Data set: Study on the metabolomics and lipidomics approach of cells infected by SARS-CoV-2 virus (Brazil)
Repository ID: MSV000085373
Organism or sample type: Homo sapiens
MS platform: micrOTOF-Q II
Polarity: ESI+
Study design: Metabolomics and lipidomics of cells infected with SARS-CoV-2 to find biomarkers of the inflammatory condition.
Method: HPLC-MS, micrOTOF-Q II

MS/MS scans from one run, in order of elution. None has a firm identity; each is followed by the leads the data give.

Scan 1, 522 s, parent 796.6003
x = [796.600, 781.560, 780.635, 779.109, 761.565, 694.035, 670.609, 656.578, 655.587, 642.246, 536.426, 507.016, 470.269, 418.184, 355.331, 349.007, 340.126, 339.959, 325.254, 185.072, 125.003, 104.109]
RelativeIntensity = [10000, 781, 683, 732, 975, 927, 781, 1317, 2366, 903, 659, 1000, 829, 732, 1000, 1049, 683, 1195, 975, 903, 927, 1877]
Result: Losses from the precursor: H2O + NH3 to 761.565, C2H8NO4P to 655.587.

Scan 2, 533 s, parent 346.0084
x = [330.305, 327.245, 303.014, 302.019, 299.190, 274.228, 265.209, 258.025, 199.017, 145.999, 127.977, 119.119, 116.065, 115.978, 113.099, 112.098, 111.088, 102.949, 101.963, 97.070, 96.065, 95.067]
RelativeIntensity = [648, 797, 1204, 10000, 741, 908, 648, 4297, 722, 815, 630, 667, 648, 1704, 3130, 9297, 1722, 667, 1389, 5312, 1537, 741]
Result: Losses from the precursor: CO2 to 302.019. By mass alone: 119.119 C5H15N2O+.

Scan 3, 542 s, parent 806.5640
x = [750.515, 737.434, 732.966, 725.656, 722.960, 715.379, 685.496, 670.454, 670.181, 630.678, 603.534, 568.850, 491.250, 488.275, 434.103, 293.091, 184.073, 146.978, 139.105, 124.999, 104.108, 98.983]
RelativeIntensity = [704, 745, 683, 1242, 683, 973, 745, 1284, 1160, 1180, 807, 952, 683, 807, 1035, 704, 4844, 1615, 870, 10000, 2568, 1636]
ann = ["", "", "", "", "", "", "", "C37H67O8P+•", "", "", "C39H71O4+", "", "C27H40O6P+", "C24H43NO7P+", "", "C15H18O4P+", "C5H15NO4P+", "", "", "C2H6O4P+", "C5H14NO+", "H4O4P+"]
Result: C46H81NO8P+; most likely C46H80NO8P as [M+H]+. No structure assigned. Class: Glycerophospholipids. Estimated probability 0.84.
